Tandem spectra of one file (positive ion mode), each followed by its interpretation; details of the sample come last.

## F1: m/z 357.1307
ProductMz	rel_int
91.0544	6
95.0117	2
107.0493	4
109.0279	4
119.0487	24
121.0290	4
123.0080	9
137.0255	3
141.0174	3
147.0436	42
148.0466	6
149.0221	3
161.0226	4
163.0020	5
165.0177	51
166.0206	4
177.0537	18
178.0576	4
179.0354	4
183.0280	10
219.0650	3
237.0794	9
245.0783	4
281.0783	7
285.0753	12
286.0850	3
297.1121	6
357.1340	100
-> [M+H]+ of C20H20O6; a weak lead is CC(C)(O)C1Oc2cc3c(cc2C1O)C(=O)CC(c1ccc(O)cc1)O3 or something close to it. Estimated probability 0.65. Eluted at 2.9 min.
Assigned peaks: 357.1340 C20H21O6+ (precursor); 297.1121 C18H17O4+ (C2H4O2 lost); 285.0753 C16H13O5+ (C4H8O lost); 281.0783 C17H13O4+ (C3H8O2 lost); 245.0783 C14H13O4+ (C6H8O2 lost); 219.0650 C12H11O4+ (C8H10O2 lost); 183.0280 C8H7O5+ (C12H14O lost); 179.0354 C9H7O4+ (C11H14O2 lost); 177.0537 C10H9O3+ (C10H12O3 lost); 165.0177 C8H5O4+ (C12H16O2 lost); 161.0226 C9H5O3+ (C11H16O3 lost); 149.0221 C8H5O3+; 147.0436 C9H7O2+; 141.0174 C6H5O4+; 121.0290 C7H5O2+; 119.0487 C8H7O+; 109.0279 C6H5O2+; 107.0493 C7H7O+; 95.0117 C5H3O2+; 91.0544 C7H7+
Ranked candidates for C20H20O6 [M+H]+: CC(C)(O)C1Oc2cc3c(cc2C1O)C(=O)CC(c1ccc(O)cc1)O3, p=25%; CC1(C)Oc2cc3c(cc2C(O)C1O)C(=O)CC(c1ccc(O)cc1)O3 (in silico), p=3%; something else, p=72%

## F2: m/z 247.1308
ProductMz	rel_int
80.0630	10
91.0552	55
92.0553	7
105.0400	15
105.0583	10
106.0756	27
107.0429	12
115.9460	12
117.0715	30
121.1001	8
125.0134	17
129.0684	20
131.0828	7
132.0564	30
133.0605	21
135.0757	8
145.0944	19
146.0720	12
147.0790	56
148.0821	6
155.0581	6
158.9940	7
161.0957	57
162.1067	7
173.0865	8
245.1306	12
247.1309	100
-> Best ion formula, uncertain: C15H19O3+. Estimated probability 0.54. Eluted at 3.1 min.
Assigned peaks: 247.1309 C15H19O3+ (precursor); 161.0957 C11H13O+ (C4H6O2 lost); 147.0790 C10H11O+ (C5H8O2 lost); 129.0684 C10H9+ (C5H10O3 lost); 121.1001 C9H13+ (C6H6O3 lost); 117.0715 C9H9+ (C6H10O3 lost); 91.0552 C7H7+ (C8H12O3 lost)

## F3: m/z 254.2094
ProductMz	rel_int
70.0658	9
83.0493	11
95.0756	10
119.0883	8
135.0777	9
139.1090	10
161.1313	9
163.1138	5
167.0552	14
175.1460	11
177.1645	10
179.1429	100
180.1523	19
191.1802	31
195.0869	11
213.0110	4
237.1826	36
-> Best ion formula, uncertain: C15H28NO2+. Estimated probability 0.56. Eluted at 3.2 min.
Assigned peaks: 237.1826 C15H25O2+ (NH3 lost); 191.1802 C14H23+ (CH5NO2 lost); 179.1429 C12H19O+ (C3H9NO lost); 177.1645 C13H21+ (C2H7NO2 lost); 161.1313 C12H17+ (C3H11NO2 lost); 83.0493 C5H7O+ (C10H21NO lost); 70.0658 C4H8N+ (C11H20O2 lost)

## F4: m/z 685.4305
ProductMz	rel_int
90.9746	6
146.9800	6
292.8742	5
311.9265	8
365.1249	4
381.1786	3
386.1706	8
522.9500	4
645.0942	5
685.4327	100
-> Best ion formula, uncertain: C42H63NaO4P+. This ion alone may not settle the call. Eluted at 6.9 min.

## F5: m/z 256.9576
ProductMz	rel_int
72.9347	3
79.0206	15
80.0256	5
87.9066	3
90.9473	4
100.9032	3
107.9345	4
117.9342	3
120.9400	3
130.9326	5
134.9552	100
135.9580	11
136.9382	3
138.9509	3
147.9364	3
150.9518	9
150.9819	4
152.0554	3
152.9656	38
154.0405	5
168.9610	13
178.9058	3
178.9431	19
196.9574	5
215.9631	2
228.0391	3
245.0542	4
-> Likely inorganic or metal-containing ion. Estimated probability 0.80. Eluted at 8.0 min.

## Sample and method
MS platform: Maxis II HD Bruker q-TOF
Run type: standard
Material: 2-(7-methoxy-2-oxochromen-8-yl)-3-methylbut-2-enal
Dataset: NIH NGC Natural Products 2406 Standards analyzed by untargeted LC-MS/MS in positive ionization mode - part 1
